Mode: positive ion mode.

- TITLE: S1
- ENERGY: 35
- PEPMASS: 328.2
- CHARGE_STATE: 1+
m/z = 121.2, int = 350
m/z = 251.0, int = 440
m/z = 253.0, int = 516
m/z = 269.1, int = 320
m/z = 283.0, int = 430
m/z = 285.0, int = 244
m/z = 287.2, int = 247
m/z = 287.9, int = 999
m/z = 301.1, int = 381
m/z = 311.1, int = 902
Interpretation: Ion formula probably C12H26NO9+. This spectrum alone may not be enough to confirm it. Eluted at 11.3 min.

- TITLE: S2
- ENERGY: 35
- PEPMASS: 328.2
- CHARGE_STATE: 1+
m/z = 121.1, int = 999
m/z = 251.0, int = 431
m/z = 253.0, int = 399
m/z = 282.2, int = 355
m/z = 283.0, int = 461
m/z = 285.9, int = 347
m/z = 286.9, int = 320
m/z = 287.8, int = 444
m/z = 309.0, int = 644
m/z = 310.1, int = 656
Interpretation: Ion formula probably C12H26NO9+. This spectrum alone may not be enough to confirm it. Eluted at 11.3 min.

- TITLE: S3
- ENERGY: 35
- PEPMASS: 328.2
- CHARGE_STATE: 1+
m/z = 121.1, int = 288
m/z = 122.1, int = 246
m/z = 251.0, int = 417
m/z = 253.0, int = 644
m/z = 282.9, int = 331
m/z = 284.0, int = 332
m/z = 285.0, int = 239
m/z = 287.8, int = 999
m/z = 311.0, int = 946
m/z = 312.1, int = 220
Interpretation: Ion formula probably C12H26NO9+. This spectrum alone may not be enough to confirm it. Eluted at 11.3 min.

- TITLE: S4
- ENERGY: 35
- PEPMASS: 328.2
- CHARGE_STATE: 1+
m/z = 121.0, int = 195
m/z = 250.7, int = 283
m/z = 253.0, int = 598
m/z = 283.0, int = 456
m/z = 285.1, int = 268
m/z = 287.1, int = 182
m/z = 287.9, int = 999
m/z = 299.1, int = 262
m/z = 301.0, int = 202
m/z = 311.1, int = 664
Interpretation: Ion formula probably C12H26NO9+. This spectrum alone may not be enough to confirm it. Eluted at 11.3 min.

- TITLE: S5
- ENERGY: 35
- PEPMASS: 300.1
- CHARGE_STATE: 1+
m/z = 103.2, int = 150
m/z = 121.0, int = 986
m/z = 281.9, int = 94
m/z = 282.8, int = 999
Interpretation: Ion formula probably C10H22NO9+. This spectrum alone may not be enough to confirm it. Eluted at 11.4 min.

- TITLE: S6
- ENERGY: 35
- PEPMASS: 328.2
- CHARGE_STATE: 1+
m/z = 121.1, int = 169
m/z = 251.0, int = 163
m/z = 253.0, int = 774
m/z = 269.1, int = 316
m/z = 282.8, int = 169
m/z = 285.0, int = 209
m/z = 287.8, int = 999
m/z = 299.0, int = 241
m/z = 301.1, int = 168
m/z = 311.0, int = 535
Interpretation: Ion formula probably C13H22N5O5+. This spectrum alone may not be enough to confirm it. Eluted at 11.4 min.

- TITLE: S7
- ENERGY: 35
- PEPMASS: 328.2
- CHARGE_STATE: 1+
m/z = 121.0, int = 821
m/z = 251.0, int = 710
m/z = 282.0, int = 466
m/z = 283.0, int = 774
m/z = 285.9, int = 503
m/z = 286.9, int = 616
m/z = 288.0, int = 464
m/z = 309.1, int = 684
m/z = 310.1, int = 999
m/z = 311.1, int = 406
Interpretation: Ion formula probably C12H26NO9+. This spectrum alone may not be enough to confirm it. Eluted at 11.4 min.

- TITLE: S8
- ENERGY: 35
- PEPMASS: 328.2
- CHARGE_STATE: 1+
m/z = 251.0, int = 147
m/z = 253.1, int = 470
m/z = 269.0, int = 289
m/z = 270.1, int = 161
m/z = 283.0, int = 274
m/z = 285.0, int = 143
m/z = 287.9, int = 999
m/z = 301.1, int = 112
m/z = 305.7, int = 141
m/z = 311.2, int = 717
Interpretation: Ion formula probably C13H22N5O5+. This spectrum alone may not be enough to confirm it. Eluted at 11.4 min.

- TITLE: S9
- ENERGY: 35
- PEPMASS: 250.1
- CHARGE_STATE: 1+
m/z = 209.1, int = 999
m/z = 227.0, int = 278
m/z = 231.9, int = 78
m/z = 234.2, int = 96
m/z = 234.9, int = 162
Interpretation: Likely inorganic or metal-containing ion. This scan alone may not settle the call. Confidence 0.78. Eluted at 11.4 min.

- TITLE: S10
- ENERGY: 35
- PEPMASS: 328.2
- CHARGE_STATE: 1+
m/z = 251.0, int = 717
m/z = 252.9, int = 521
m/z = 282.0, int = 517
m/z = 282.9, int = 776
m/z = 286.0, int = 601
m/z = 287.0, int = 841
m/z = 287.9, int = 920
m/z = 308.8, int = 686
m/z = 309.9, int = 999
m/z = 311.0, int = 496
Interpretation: Ion formula probably C12H26NO9+. This spectrum alone may not be enough to confirm it. Eluted at 11.5 min.

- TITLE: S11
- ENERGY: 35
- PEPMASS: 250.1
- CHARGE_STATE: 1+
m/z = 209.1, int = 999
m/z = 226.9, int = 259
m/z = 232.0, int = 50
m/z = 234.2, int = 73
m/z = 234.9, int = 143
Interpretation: Likely inorganic or metal-containing ion. This scan alone may not settle the call. Confidence 0.78. Eluted at 11.5 min.

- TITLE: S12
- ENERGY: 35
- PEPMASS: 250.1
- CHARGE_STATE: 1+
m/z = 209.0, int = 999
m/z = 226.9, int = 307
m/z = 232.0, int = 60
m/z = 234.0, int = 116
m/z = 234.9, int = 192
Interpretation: Likely inorganic or metal-containing ion. This scan alone may not settle the call. Confidence 0.78. Eluted at 11.6 min.

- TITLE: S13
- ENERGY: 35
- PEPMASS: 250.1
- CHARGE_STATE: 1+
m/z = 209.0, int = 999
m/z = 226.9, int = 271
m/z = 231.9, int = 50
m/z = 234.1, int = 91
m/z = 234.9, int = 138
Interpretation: Likely inorganic or metal-containing ion. This scan alone may not settle the call. Confidence 0.78. Eluted at 11.6 min.

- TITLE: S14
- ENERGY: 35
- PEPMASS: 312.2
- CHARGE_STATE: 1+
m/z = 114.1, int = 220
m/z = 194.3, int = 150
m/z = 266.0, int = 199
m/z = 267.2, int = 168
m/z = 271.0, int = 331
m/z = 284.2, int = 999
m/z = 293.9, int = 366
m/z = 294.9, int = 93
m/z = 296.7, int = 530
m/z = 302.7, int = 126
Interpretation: Ion formula probably C12H26NO8+. This spectrum alone may not be enough to confirm it. Eluted at 11.7 min.

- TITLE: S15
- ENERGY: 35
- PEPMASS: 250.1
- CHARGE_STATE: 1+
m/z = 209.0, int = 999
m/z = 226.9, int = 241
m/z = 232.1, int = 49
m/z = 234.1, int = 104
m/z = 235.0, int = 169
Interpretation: Likely inorganic or metal-containing ion. This scan alone may not settle the call. Confidence 0.78. Eluted at 11.7 min.

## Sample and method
Listed for the study as a whole: Physcomitrium patens, blank sample
Mass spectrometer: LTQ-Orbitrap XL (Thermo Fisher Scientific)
Sample: strain: Gransden; treatment: 15N treatment; tissue: gametophore; organism: Physcomitrium patens
Data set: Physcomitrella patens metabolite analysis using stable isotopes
